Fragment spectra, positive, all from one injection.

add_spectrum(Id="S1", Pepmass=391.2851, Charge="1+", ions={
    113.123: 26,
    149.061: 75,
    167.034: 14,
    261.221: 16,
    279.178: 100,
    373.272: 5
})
Best ion formula, uncertain: C24H39O4+. Some main peaks are unassigned, so the spectrum may be mixed. Elutes at 4948 s.

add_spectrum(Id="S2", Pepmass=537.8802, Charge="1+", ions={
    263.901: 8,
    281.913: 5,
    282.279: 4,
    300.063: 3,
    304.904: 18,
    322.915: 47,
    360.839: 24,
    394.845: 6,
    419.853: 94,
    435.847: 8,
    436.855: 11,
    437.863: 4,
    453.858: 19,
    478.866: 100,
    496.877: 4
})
Likely inorganic or metal-containing ion. Confidence 0.80. Elutes at 4948 s.

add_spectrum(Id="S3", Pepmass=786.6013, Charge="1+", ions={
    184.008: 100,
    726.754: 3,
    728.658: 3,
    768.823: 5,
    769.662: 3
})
Best ion formula, uncertain: C44H85NO8P+. This scan alone may not settle the call. Confidence 0.75. Elutes at 4951 s.

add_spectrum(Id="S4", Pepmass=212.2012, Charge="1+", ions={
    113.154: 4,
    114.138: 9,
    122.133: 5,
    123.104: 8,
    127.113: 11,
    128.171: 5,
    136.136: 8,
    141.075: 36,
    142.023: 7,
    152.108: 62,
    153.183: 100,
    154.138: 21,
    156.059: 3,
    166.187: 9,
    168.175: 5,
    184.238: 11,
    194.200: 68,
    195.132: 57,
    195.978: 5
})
Best ion formula, uncertain: C13H26NO+. This scan alone may not settle the call. Some main peaks are unassigned, so the spectrum may be mixed. Elutes at 4952 s.

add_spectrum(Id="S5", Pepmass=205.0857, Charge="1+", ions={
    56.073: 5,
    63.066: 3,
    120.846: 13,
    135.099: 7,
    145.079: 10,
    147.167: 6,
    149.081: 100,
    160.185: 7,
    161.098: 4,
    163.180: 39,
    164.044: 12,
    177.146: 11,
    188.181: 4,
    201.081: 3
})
Best ion formula, uncertain: C12H13O3+. This scan alone may not settle the call. Some main peaks are unassigned, so the spectrum may be mixed. Elutes at 4972 s.

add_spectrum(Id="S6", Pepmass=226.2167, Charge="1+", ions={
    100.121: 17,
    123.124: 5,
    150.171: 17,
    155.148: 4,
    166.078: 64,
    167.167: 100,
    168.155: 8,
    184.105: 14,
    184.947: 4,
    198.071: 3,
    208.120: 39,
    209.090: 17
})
Best ion formula, uncertain: C14H28NO+. Some main peaks are unassigned, so the spectrum may be mixed. Elutes at 4983 s.

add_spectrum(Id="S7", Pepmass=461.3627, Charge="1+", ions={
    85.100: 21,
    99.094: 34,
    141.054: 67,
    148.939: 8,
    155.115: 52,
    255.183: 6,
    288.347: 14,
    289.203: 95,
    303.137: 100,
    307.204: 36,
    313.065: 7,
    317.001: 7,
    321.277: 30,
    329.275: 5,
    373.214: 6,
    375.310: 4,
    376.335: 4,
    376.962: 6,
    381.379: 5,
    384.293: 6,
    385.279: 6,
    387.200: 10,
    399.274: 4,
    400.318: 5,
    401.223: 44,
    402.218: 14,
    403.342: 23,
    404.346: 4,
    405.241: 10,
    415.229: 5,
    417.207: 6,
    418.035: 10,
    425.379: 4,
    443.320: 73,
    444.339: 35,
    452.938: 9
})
Best ion formula, uncertain: C29H49O4+. This scan alone may not settle the call. Some main peaks are unassigned, so the spectrum may be mixed. Elutes at 4984 s.

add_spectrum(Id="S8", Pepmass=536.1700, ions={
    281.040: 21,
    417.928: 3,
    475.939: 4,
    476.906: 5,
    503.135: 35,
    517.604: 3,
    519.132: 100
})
Likely siloxane background ion. This scan alone may not settle the call. Confidence 0.93. Elutes at 4985 s.

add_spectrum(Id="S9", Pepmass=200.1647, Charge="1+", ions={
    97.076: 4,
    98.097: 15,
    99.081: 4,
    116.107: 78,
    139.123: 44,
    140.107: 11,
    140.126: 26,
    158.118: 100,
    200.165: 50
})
Likely formula C11H21NO2 ([M+H]+, ion C11H22NO2+). Confidence 0.74. Elutes at 4993 s.
Annotated peaks: 200.165 precursor | 158.118 C8H16NO2+ | 140.107 C8H14NO+ | 116.107 C6H14NO+ | 99.081 C6H11O+ | 98.097 C6H12N+

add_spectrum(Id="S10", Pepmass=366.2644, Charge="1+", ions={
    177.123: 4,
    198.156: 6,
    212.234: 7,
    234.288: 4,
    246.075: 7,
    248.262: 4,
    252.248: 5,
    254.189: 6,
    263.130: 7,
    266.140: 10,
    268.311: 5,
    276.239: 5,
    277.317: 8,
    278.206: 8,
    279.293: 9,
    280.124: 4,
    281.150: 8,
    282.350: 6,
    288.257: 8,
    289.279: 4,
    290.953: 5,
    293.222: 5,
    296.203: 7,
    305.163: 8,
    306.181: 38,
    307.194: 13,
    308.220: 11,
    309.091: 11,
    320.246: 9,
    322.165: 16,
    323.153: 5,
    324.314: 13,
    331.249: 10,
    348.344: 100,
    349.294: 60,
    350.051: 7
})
Best ion formula, uncertain: C21H36NO4+. Some main peaks are unassigned, so the spectrum may be mixed. Elutes at 5005 s.

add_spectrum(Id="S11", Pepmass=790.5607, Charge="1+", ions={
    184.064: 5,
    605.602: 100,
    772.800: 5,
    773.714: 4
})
Likely formula C42H80NO10P ([M+H]+, ion C42H81NO10P+). Class: Glycerophospholipids. This scan alone may not settle the call. Confidence 0.87. Elutes at 5008 s.

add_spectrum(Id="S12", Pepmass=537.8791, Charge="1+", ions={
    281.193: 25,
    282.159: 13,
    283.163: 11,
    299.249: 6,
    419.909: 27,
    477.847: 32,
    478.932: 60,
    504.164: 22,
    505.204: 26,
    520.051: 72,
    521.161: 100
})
Likely inorganic or metal-containing ion. This scan alone may not settle the call. Confidence 0.78. Elutes at 5013 s.

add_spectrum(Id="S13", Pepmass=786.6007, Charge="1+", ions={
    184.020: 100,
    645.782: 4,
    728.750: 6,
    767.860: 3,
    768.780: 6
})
Best ion formula, uncertain: C44H85NO8P+. Elutes at 5014 s.

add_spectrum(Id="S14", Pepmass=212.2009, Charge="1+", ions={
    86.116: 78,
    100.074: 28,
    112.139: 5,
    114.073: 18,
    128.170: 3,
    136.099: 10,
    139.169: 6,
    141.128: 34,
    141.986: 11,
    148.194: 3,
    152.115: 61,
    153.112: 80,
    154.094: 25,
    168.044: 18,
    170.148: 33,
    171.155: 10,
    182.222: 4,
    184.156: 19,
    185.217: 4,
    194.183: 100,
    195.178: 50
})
Best ion formula, uncertain: C13H26NO+. Some main peaks are unassigned, so the spectrum may be mixed. Elutes at 5016 s.

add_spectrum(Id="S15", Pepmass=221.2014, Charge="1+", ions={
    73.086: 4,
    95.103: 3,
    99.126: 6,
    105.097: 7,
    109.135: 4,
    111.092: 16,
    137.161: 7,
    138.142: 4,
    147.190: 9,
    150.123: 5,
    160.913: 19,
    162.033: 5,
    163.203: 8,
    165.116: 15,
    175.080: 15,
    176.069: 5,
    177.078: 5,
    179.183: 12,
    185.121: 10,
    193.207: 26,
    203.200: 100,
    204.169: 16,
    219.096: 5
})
Neutral losses: CO to 193.207. Small ions: 111.092 C6H11N2+. Formula: undetermined. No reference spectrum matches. Elutes at 5031 s.

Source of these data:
Sample origin: Homo sapiens
Mass spectrometer: LTQ Orbitrap Velos
Preparation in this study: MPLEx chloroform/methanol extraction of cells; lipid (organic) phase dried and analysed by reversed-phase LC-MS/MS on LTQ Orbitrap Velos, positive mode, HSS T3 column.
Treatment: mock infection
Material: primary human airway epithelial cells
Extract: MPLEx chloroform/methanol, lipid phase
Method: lipidomics, positive mode, LC-MS/MS, LTQ Orbitrap Velos
Time: 36 h
Title: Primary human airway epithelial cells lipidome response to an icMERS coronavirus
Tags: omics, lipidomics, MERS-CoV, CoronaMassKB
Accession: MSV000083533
